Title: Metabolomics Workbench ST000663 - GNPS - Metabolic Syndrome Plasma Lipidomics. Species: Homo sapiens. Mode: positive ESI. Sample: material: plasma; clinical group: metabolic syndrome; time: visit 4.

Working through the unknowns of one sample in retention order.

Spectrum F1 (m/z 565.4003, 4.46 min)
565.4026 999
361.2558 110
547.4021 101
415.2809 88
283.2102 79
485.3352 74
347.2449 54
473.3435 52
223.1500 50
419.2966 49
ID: No confident formula. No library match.

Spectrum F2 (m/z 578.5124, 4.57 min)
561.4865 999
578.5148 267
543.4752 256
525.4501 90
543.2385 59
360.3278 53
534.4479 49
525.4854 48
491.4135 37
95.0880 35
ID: Ion C36H68NO4+, likely [M+NH4]+ of C36H64O4; structure open. Class: Fatty Acyls.
Chance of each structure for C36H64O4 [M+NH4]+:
CCCCCCC1C=CC(CCCCCCCC(=O)O)C(C=CCCCCCCCC(=O)O)C1CCCCCC (0.30)
CCCCCC=CCC1C(CCCCCC)C=CC(CCCCCCCC(=O)O)C1CCCCCCCC(=O)O (0.13)
CCCCCC1C=CC(CCCCCCCCC(=O)O)C(C=CCCCCCCCCC(=O)O)C1CCCCC (0.09)
not listed (0.48)
Peak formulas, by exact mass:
360.3278 = C24H42NO+
525.4854 = C33H65O4+
543.4752 = C36H63O3+
561.4865 = C36H65O4+
578.5148 = precursor

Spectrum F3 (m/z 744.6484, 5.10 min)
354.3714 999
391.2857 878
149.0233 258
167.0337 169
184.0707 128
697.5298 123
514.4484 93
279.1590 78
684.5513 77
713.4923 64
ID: Tentative formulas, best first: C47H86NO5+ (score 0.60, explains 57%). If right, neutral C47H82O5, [M+NH4]+. Under C47H86NO5+: main product ions: 514.4484 C30H60NO5+, 391.2857 C24H39O4+, 354.3714 C23H48NO+, 279.1590 C16H23O4+, 167.0337 C8H7O4+, 149.0233 C8H5O3+. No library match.

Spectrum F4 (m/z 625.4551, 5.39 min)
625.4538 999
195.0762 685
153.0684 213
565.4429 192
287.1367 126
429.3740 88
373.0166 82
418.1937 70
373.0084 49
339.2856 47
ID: Best ion formula, uncertain: C34H67NaO6P+. Another ion of the same compound would help confirm this.

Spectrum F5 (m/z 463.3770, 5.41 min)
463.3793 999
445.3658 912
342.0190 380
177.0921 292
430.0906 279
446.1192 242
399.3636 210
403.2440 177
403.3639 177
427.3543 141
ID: Ion C29H51O4+, likely [M+H]+ of C29H50O4; structure open.

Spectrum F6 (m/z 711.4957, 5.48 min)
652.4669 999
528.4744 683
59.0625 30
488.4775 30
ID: Best ion formula, uncertain: C42H67N2O7+. Another ion of the same compound would help confirm this.
Peak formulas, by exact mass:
652.4669 = C41H64O6+•

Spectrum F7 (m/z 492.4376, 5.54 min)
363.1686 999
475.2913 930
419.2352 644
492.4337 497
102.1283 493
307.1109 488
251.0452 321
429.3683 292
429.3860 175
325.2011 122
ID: Best ion formula, uncertain: C31H58NO3+. A better scan would help confirm this. Much of the strong signal is not assigned to this ion.

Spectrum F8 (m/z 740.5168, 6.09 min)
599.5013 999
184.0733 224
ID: Best ion formula, uncertain: C41H75NO8P+. Class: Glycerophospholipids.
Peak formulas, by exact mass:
184.0733 = C5H15NO4P+
599.5013 = C39H67O4+

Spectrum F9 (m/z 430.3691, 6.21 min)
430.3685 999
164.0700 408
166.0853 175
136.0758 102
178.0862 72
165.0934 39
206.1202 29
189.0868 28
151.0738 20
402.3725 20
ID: Best ion formula, uncertain: C28H48NO2+.
Peak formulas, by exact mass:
136.0758 = C8H10NO+
164.0700 = C9H10NO2+
166.0853 = C9H12NO2+
178.0862 = C10H12NO2+
402.3725 = C27H48NO+
430.3685 = precursor

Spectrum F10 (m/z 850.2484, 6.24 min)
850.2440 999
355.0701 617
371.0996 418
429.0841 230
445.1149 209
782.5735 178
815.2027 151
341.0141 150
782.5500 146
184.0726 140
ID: Reads as siloxane background ion. A better scan would help confirm this.

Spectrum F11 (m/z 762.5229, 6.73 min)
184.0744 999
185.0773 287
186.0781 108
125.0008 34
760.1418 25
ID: Tentatively the lipid SM 38:8;O3 (C43H73N2O7P, [M+H]+). The selected precursor is its M+1 isotope peak.

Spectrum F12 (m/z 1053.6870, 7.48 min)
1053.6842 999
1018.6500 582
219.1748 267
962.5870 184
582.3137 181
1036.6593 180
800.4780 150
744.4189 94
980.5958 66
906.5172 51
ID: Precursor loses NH3 to 1036.6593, H2O + NH3 to 1018.6500. No confident formula. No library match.

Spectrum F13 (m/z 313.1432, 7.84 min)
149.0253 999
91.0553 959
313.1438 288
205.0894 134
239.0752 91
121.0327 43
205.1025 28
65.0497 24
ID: Ion formula C19H21O4+; adduct and structure open. A better scan would help confirm this.

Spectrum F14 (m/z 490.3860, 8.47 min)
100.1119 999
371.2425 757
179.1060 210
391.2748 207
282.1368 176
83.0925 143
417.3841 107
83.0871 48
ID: Best ion formula, uncertain: C30H52NO4+. A better scan would help confirm this.

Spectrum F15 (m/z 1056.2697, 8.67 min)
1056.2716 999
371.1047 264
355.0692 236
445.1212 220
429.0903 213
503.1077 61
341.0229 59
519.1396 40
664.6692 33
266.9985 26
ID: Reads as siloxane background ion.

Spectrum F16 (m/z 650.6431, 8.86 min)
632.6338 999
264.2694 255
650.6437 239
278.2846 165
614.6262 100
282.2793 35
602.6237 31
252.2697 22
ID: Tentatively the lipid Cer 42:1;O2 (C42H83NO3, [M+H]+).
Peak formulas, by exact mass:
264.2694 = C18H34N+
278.2846 = C19H36N+
614.6262 = C42H80NO+
632.6338 = C42H82NO2+
650.6437 = precursor

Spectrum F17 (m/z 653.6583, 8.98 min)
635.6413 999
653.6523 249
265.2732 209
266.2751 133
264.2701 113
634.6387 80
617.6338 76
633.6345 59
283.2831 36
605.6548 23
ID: Tentative formulas, best first: C41H85N2O3+ (score 0.13, explains 60%). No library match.

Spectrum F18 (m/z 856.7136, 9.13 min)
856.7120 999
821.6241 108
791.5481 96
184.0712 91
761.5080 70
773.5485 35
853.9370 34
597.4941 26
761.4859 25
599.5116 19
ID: Best ion formula, uncertain: C50H99NO7P+. A better scan would help confirm this.

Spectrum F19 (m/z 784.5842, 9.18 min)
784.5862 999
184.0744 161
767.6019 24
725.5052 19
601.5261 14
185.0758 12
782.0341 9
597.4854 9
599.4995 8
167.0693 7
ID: Ion C44H83NO8P+, likely [M+H]+ of C44H82NO8P; structure open. Class: Glycerophospholipids.
Peak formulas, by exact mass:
167.0693 = C9H11O3+
184.0744 = C5H15NO4P+
597.4854 = C32H70O7P+
784.5862 = precursor

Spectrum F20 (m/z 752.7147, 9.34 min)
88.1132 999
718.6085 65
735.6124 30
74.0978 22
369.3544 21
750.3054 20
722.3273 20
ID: Fragments with one fitting formula: 88.1132 C5H14N+. Tentative formulas, best first: C47H94NO5+ (score 0.47, explains 57%). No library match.

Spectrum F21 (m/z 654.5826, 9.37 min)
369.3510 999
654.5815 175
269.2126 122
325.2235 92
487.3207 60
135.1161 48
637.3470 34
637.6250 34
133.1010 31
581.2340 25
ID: Ion C43H76NO3+, likely [M+NH4]+ of C43H72O3; structure open. Class: Steroids and steroid derivatives. A better scan would help confirm this.
Peak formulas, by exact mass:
135.1161 = C10H15+
269.2126 = C16H29O3+
369.3510 = C27H45+
654.5815 = precursor

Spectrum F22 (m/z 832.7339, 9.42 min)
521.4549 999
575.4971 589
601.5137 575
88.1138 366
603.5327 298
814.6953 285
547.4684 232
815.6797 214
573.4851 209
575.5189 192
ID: Best ion formula, uncertain: C52H98NO6+. This spectrum alone may not be enough to confirm it.

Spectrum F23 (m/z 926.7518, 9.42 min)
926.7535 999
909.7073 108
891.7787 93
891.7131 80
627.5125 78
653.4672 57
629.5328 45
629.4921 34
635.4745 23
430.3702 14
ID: Best ion formula, uncertain: C54H105NO8P+. A better scan would help confirm this.

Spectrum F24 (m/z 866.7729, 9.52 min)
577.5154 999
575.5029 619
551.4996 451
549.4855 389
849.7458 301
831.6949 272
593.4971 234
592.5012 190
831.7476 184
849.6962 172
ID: Ion formula C53H104NO7+; adduct and structure open. A better scan would help confirm this.

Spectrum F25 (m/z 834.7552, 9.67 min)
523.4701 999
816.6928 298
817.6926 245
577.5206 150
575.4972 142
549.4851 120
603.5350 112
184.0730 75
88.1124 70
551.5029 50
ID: Best ion formula, uncertain: C52H100NO6+.
Peak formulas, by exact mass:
523.4701 = C33H63O4+
549.4851 = C35H65O4+
551.5029 = C35H67O4+
577.5206 = C37H69O4+
603.5350 = C39H71O4+

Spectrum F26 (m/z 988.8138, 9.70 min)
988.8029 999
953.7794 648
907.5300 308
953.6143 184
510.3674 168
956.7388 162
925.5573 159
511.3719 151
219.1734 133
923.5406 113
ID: Precursor loses H2O + NH3 to 953.7794. No confident formula. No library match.

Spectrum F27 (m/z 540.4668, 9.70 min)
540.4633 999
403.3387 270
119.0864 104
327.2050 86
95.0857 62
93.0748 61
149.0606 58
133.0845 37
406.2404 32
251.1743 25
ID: Fragments with one fitting formula: 119.0864 C9H11+, 95.0857 C7H11+. No confident formula. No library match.

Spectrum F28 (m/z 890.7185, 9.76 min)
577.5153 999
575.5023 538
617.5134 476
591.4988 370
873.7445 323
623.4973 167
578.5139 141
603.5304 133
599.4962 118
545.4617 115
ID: Ion formula C57H96NO6+; adduct and structure open.

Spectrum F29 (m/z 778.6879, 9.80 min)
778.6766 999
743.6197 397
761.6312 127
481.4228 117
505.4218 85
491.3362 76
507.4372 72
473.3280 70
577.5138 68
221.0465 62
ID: Ion formula C48H92NO6+; adduct and structure open.

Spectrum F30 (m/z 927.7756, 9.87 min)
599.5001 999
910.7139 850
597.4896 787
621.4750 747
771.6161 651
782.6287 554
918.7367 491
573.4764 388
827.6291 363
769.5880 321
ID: Best ion formula, uncertain: C57H103N2O7+. Another ion of the same compound would help confirm this.
Peak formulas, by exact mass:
597.4896 = C39H65O4+
621.4750 = C37H65O7+
769.5880 = C47H79NO7+•
771.6161 = C48H83O7+
782.6287 = C49H84NO6+

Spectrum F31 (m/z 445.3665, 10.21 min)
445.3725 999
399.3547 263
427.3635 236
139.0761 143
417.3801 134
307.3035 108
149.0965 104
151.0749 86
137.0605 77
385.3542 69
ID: No confident formula. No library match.

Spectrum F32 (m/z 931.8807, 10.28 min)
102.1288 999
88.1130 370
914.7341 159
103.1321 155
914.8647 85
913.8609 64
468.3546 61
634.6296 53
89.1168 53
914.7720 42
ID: Fragments with one fitting formula: 102.1288 C6H16N+, 88.1130 C5H14N+. No confident formula. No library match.

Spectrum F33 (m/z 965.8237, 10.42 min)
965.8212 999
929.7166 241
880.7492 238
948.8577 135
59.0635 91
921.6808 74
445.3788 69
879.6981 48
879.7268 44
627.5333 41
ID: Ion formula C61H109N2O6+; adduct and structure open. Another ion of the same compound would help confirm this.

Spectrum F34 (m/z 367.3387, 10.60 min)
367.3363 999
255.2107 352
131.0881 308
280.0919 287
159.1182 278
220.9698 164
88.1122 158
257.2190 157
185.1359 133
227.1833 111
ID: Fragments with one fitting formula: 88.1122 C5H14N+. No confident formula. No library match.
